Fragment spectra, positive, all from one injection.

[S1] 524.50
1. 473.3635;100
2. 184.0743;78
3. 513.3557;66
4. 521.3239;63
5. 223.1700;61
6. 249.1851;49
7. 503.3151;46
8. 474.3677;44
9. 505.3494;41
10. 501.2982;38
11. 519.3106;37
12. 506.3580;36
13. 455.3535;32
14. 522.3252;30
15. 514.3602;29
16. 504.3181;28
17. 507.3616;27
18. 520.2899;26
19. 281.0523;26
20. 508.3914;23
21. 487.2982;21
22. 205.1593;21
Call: Reads as siloxane background ion. This scan alone may not settle the call. RT = 1168 s

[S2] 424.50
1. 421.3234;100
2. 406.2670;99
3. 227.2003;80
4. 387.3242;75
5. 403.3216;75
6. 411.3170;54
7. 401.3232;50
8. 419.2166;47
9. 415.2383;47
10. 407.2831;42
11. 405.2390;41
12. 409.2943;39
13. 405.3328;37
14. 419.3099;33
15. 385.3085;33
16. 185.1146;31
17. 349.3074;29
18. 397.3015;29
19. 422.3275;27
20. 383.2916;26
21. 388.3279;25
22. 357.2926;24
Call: Reads as siloxane background ion. This scan alone may not settle the call. RT = 1168 s

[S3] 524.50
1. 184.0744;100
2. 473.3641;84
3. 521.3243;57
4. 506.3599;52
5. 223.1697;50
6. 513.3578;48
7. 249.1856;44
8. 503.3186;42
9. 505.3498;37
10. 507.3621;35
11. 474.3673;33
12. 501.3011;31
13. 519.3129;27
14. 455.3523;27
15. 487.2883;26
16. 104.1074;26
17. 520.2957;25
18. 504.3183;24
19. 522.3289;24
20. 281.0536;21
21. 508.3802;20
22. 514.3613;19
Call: Reads as siloxane background ion. This scan alone may not settle the call. RT = 1168 s

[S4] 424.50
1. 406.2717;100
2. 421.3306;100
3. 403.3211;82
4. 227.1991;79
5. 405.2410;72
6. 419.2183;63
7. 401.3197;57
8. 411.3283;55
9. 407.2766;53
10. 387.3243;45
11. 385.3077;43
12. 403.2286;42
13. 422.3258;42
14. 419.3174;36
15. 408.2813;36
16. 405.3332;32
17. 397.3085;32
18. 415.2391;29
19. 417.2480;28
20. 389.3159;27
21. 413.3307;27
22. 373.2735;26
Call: Reads as siloxane background ion. This scan alone may not settle the call. RT = 1169 s

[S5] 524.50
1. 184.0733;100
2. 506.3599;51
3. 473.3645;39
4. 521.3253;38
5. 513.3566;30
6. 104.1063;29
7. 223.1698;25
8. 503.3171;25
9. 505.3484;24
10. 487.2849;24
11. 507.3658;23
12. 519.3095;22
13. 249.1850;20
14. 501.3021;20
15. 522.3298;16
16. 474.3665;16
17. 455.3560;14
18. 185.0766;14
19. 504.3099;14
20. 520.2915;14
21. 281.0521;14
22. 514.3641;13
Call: Reads as siloxane background ion. This scan alone may not settle the call. RT = 1169 s

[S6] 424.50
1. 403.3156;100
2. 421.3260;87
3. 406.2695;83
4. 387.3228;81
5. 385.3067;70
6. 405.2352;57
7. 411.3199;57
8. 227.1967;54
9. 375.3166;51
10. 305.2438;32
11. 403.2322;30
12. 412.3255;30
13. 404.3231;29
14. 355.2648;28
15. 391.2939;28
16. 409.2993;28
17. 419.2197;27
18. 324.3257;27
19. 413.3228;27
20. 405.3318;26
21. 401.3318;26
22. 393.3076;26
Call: Reads as siloxane background ion. This scan alone may not settle the call. RT = 1170 s

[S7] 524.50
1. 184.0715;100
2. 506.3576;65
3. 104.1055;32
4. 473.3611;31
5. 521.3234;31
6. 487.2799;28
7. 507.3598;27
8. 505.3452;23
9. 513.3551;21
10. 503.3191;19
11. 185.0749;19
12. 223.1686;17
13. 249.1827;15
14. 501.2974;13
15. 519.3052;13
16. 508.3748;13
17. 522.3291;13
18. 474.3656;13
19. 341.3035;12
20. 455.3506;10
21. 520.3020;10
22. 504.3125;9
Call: Reads as siloxane background ion. This scan alone may not settle the call. RT = 1170 s

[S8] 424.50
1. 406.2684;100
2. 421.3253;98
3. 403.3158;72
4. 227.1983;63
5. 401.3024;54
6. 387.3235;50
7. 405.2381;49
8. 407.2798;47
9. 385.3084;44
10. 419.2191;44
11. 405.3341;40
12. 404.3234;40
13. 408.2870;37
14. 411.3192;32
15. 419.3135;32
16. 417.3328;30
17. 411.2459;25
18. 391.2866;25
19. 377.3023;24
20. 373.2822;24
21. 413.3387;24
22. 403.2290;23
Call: Reads as siloxane background ion. This scan alone may not settle the call. RT = 1170 s

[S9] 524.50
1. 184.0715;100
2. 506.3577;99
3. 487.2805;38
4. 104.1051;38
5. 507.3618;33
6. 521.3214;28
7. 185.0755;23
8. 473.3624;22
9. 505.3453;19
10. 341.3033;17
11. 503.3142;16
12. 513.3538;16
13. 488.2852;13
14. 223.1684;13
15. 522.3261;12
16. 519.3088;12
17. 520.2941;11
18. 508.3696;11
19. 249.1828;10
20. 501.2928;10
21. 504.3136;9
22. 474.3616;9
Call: Reads as siloxane background ion. This scan alone may not settle the call. RT = 1171 s

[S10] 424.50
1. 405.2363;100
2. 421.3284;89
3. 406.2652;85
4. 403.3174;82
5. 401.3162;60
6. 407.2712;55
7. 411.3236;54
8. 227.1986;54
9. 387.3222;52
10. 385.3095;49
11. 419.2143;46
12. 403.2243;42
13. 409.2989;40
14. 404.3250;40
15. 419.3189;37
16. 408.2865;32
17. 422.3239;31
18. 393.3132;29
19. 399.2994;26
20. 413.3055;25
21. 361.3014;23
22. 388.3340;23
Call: Reads as siloxane background ion. This scan alone may not settle the call. RT = 1171 s

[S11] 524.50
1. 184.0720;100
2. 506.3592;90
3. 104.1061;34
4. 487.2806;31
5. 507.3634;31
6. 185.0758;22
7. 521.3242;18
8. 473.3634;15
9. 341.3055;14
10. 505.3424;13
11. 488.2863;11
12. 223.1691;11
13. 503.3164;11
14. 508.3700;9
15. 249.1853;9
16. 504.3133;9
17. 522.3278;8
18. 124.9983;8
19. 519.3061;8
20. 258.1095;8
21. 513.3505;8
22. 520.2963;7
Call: Reads as siloxane background ion. This scan alone may not settle the call. RT = 1171 s

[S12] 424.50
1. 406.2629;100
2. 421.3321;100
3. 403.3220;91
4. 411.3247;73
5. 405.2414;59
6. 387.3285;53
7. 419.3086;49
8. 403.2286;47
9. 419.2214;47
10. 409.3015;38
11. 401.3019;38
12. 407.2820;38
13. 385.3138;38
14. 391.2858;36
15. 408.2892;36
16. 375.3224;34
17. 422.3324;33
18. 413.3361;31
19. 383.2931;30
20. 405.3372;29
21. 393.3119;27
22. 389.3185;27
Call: Reads as siloxane background ion. This scan alone may not settle the call. RT = 1172 s

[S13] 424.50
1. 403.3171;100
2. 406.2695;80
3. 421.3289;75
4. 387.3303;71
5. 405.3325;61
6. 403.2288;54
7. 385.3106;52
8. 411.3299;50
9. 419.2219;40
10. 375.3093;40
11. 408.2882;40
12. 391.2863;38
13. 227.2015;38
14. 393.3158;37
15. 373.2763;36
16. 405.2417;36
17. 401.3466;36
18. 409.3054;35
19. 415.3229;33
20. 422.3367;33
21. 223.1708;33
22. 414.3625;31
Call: Reads as siloxane background ion. This scan alone may not settle the call. RT = 1173 s

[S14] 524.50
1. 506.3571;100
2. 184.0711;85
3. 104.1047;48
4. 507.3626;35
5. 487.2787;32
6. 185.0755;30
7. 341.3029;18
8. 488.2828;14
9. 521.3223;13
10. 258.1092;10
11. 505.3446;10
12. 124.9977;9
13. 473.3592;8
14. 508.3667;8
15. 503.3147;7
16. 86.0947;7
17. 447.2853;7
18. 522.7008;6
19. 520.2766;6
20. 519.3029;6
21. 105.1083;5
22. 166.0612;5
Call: Reads as siloxane background ion. This scan alone may not settle the call. RT = 1173 s

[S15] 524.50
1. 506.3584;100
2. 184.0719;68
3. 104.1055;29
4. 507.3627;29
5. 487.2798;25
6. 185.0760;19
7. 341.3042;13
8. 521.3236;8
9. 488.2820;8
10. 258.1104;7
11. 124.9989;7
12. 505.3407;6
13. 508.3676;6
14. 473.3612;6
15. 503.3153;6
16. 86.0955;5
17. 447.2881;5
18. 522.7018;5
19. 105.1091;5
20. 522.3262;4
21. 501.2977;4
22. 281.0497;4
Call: Reads as siloxane background ion. This scan alone may not settle the call. RT = 1173 s

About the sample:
Species: Homo sapiens
MS platform: TripleTOF 5600+
Study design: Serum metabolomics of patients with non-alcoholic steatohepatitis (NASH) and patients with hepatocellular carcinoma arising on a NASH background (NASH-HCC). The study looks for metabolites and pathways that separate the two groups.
Run details: material: serum; clinical group: NASH without carcinoma; method: SWATH positive mode
Study: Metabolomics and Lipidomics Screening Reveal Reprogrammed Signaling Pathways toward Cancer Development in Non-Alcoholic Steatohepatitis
